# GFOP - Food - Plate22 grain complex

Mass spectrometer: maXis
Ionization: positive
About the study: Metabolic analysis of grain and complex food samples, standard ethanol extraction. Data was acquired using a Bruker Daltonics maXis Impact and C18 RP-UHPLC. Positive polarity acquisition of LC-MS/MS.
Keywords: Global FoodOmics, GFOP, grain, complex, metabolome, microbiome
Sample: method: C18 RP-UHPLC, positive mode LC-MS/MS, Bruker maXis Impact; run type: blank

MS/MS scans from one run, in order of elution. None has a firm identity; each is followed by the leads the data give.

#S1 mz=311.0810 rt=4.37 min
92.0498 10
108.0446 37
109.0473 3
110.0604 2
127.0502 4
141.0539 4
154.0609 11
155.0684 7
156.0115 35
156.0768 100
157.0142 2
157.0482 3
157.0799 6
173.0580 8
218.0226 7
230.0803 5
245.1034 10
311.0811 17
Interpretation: Likely Sulfadimethoxine, COc1cc(NS(=O)(=O)c2ccc(N)cc2)nc(OC)n1 (C12H14N4O4S, [M+H]+). Class: Benzene and substituted derivatives.
Structure candidates for C12H14N4O4S [M+H]+, most likely first: Sulfadimethoxine, COc1cc(NS(=O)(=O)c2ccc(N)cc2)nc(OC)n1: 0.79 | sulphamoprine, COc1cc(OC)nc(NS(=O)(=O)c2ccc(N)cc2)n1: 0.09 | Sulfadoxine, COc1ncnc(NS(=O)(=O)c2ccc(N)cc2)c1OC: 0.05 | other: 0.07
Assigned peaks: 92.0498 C6H6N+ | 108.0446 C6H6NO+ | 141.0539 C7H9O3+ | 154.0609 C6H8N3O2+ | 156.0115 C6H6NO2S+ | 156.0768 C6H10N3O2+ | 218.0226 C6H8N3O4S+ (loss of C6H7N) | 245.1034 C12H13N4O2+ (loss of H2O2S) | 311.0811 precursor

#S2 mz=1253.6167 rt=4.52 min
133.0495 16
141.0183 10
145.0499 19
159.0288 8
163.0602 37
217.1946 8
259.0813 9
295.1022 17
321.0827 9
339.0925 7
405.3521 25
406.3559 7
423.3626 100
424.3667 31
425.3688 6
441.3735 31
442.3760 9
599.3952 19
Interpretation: Tentatively CC1(C)CC(OC2OCC(O)C(O)C2OC2OC(CO)C(O)C(O)C2O)C2(C)CCC3(C)C(=CCC4C5(C)CCC(OC6OC(C(=O)O)C(O)C(O)C6OC6OC(CO)C(O)C(O)C6OC6OC(CO)C(O)C(O)C6O)C(C)(CO)C5CCC43C)C2C1 or a related isomer (C59H96O28, [M+H]+).
Assigned peaks: 133.0495 C5H9O4+ | 141.0183 C6H5O4+ | 145.0499 C6H9O4+ | 159.0288 C6H7O5+ | 163.0602 C6H11O5+ | 217.1946 C16H25+ | 259.0813 C11H15O7+ | 295.1022 C11H19O9+ | 321.0827 C12H17O10+ | 339.0925 C12H19O11+ | 405.3521 C30H45+ | 423.3626 C30H47O+ | 441.3735 C30H49O2+

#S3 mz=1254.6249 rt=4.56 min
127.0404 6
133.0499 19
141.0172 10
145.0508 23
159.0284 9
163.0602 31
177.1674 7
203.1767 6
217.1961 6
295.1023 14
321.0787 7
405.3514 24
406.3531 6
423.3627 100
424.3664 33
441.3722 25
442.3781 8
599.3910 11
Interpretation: Composition C59H97O28+; not identified further. What was isolated is the M+1 isotope of that ion.

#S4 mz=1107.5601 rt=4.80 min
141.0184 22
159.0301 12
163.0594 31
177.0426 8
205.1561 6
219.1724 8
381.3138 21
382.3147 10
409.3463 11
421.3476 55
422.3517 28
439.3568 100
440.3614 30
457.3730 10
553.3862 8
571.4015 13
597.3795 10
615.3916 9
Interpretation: Tentatively CC1(C)CC2C3=CCC4C5(C)CCC(OC6OC(C(=O)O)C(O)C(O)C6OC6OC(CO)C(O)C(O)C6O)C(C)(CO)C5CCC4(C)C3(C)CCC2(C)C(OC2OCC(O)C(O)C2OC2OC(CO)C(O)C(O)C2O)C1O or a related isomer (C53H86O24, [M+H]+). Class: Organooxygen compounds.
Structure candidates for C53H86O24 [M+H]+, most likely first: Soyasaponin A2, CC1(C)CC2C3=CCC4C5(C)CCC(OC6OC(C(=O)O)C(O)C(O)C6OC6OC(CO)C(O)C(O)C6O)C(C)(CO)C5CCC4(C)C3(C)CCC2(C)C(OC2OCC(O)C(OC3OC(CO)C(O)C(O)C3O)C2O)C1O: 0.30 | CC1(C)CC2C3=CCC4C5(C)CCC(OC6OC(C(=O)O)C(O)C(O)C6OC6OC(CO)C(O)C(O)C6O)C(C)(CO)C5CCC4(C)C3(C)CCC2(C)C(OC2OCC(O)C(O)C2OC2OC(CO)C(O)C(O)C2O)C1O: 0.15 | CC1(C)CC2C3=CCC4C5(C)CCC(OC6OC(C(=O)O)C(O)C(O)C6OC6OC(CO)C(O)C(O)C6OC6OC(CO)C(O)C(O)C6O)C(C)(CO)C5CCC4(C)C3(C)CCC2(C)C(OC2OCC(O)C(O)C2O)C1O: 0.10 | other: 0.45
Assigned peaks: 141.0184 C6H5O4+ | 163.0594 C6H11O5+ | 381.3138 C27H41O+ | 409.3463 C29H45O+ | 421.3476 C30H45O+ | 439.3568 C30H47O2+ | 615.3916 C36H55O8+

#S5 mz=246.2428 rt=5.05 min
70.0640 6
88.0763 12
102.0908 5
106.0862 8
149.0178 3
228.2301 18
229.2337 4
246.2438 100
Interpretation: Composition C14H32NO2+; not identified further. This scan alone may not settle the call.

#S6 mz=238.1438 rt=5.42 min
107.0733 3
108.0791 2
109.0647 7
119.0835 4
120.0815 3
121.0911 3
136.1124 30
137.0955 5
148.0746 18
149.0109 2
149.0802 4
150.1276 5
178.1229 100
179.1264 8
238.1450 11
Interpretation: Ion C13H20NO3+, likely [M+H]+ of C13H19NO3; structure open.
Assigned peaks: 109.0647 C7H9O+ | 136.1124 C9H14N+ | 137.0955 C9H13O+ | 150.1276 C10H16N+ (loss of C3H4O3) | 178.1229 C11H16NO+ (loss of C2H4O2) | 238.1450 precursor

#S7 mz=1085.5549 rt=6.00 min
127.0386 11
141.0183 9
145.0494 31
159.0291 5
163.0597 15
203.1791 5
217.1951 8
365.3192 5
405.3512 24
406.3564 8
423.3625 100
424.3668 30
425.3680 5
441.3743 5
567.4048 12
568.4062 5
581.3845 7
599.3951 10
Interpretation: [M+H]+ of C54H84O22; probably CC1=C(O)C(=O)CC(OC2CC(C)(C)CC3C4=CCC5C6(C)CCC(OC7OC(C(=O)O)C(O)C(O)C7OC7OC(CO)C(O)C(O)C7OC7OC(CO)C(O)C(O)C7O)C(C)(CO)C6CCC5(C)C4(C)CCC23C)O1 or a near isomer. Class: Prenol lipids.
Structure candidates for C54H84O22 [M+H]+, most likely first: CC1=C(O)C(=O)CC(OC2CC(C)(C)CC3C4=CCC5C6(C)CCC(OC7OC(C(=O)O)C(O)C(O)C7OC7OC(CO)C(O)C(O)C7OC7OC(CO)C(O)C(O)C7O)C(C)(CO)C6CCC5(C)C4(C)CCC23C)O1: 0.70 | CC1=C(O)C(=O)CC(OC23CCC(C)(C)CC2C2=CCC4C5(C)CCC(OC6OC(C(=O)O)C(O)C(O)C6OC6OC(CO)C(O)C(O)C6OC6OC(CO)C(O)C(O)C6O)C(C)(CO)C5CCC4(C)C2(C)CC3C)O1: 0.07 | other: 0.23
Assigned peaks: 127.0386 C6H7O3+ | 141.0183 C6H5O4+ | 145.0494 C6H9O4+ | 159.0291 C6H7O5+ | 163.0597 C6H11O5+ | 203.1791 C15H23+ | 217.1951 C16H25+ | 365.3192 C27H41+ | 405.3512 C30H45+ | 423.3625 C30H47O+ | 441.3743 C30H49O2+ | 599.3951 C36H55O7+

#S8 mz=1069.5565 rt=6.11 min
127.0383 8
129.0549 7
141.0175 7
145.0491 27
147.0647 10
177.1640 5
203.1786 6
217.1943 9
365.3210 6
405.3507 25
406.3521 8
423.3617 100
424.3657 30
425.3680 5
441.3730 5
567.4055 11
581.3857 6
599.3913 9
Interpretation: [M+H]+ of C54H84O21; probably Soyasaponin bg, CC1=C(O)C(=O)CC(OC2CC(C)(C)CC3C4=CCC5C6(C)CCC(OC7OC(C(=O)O)C(O)C(O)C7OC7OC(CO)C(O)C(O)C7OC7OC(C)C(O)C(O)C7O)C(C)(CO)C6CCC5(C)C4(C)CCC23C)O1 or a near isomer.
Structure candidates for C54H84O21 [M+H]+, most likely first: Soyasaponin bg, CC1=C(O)C(=O)CC(OC2CC(C)(C)CC3C4=CCC5C6(C)CCC(OC7OC(C(=O)O)C(O)C(O)C7OC7OC(CO)C(O)C(O)C7OC7OC(C)C(O)C(O)C7O)C(C)(CO)C6CCC5(C)C4(C)CCC23C)O1: 0.72 | other: 0.28
Assigned peaks: 127.0383 C6H7O3+ | 129.0549 C6H9O3+ | 141.0175 C6H5O4+ | 145.0491 C6H9O4+ | 147.0647 C6H11O4+ | 177.1640 C13H21+ | 203.1786 C15H23+ | 217.1943 C16H25+ | 365.3210 C27H41+ | 405.3507 C30H45+ | 423.3617 C30H47O+ | 441.3730 C30H49O2+

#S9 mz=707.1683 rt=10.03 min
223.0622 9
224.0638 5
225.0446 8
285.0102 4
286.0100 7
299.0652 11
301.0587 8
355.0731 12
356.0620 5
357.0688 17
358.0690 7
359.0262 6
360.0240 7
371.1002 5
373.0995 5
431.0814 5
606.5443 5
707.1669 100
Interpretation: Likely siloxane background ion. This scan alone may not settle the call.

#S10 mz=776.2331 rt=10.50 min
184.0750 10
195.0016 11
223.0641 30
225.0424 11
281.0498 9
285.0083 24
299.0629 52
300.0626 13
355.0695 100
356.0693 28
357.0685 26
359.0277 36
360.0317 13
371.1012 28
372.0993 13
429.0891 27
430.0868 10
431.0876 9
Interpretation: Likely siloxane background ion.

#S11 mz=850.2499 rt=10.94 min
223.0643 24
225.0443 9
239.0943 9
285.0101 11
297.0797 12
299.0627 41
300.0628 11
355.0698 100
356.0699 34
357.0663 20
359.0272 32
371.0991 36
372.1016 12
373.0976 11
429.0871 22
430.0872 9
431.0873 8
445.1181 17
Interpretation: Likely siloxane background ion.

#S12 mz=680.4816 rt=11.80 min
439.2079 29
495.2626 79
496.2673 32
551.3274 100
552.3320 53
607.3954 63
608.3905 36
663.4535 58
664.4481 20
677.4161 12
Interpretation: Tentative composition C42H67NO4P+. This scan alone may not settle the call.

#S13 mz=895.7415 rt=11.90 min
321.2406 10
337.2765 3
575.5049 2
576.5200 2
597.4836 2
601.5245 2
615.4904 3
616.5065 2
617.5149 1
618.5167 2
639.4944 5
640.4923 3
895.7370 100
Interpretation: Tentative composition C55H100NaO7+.
Assigned peaks: 321.2406 C18H34NaO3+ | 575.5049 C37H67O4+ | 597.4836 C37H66NaO4+ | 639.4944 C39H68NaO5+ | 895.7370 precursor

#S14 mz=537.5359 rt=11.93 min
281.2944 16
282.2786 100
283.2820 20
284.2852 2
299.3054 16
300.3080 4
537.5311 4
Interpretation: Tentatively N-[2-(hexadecanoylamino)ethyl]hexadecanamide, CCCCCCCCCCCCCCCC(=O)NCCNC(=O)CCCCCCCCCCCCCCC or a related isomer (C34H68N2O2, [M+H]+). Class: Fatty Acyls.
Structure candidates for C34H68N2O2 [M+H]+, most likely first: N-[2-(hexadecanoylamino)ethyl]hexadecanamide, CCCCCCCCCCCCCCCC(=O)NCCNC(=O)CCCCCCCCCCCCCCC: 0.68 | other: 0.32
Assigned peaks: 281.2944 C18H37N2+ | 282.2786 C18H36NO+ | 299.3054 C18H39N2O+ | 537.5311 precursor

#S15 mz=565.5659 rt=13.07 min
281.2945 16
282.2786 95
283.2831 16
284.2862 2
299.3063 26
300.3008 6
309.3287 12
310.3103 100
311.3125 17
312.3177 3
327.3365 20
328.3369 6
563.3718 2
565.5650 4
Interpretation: [M+H]+ of C36H72N2O2; probably N-[2-(hexadecanoylamino)ethyl]octadecanamide, CCCCCCCCCCCCCCCCCC(=O)NCCNC(=O)CCCCCCCCCCCCCCC or a near isomer. Class: Fatty Acyls.
Structure candidates for C36H72N2O2 [M+H]+, most likely first: N-[2-(hexadecanoylamino)ethyl]octadecanamide, CCCCCCCCCCCCCCCCCC(=O)NCCNC(=O)CCCCCCCCCCCCCCC: 0.73 | other: 0.27
Assigned peaks: 281.2945 C18H37N2+ | 282.2786 C18H36NO+ | 299.3063 C18H39N2O+ | 310.3103 C20H40NO+ | 327.3365 C20H43N2O+ | 565.5650 precursor

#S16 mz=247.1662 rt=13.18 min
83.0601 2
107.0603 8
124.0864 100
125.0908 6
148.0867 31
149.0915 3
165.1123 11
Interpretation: Tentative composition C12H19N6+.
Assigned peaks: 107.0603 C6H7N2+ | 124.0864 C6H10N3+ | 148.0867 C8H10N3+ (loss of C4H9N3)

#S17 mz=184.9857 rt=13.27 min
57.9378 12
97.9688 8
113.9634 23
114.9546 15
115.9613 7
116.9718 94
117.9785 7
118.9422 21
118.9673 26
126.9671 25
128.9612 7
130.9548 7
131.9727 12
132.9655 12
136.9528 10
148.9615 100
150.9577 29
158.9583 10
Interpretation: Likely inorganic or metal-containing ion.

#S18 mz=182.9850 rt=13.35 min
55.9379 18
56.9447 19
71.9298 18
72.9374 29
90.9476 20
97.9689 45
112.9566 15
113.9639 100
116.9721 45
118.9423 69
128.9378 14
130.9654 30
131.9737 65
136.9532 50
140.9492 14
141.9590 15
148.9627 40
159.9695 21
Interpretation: Likely inorganic or metal-containing ion.
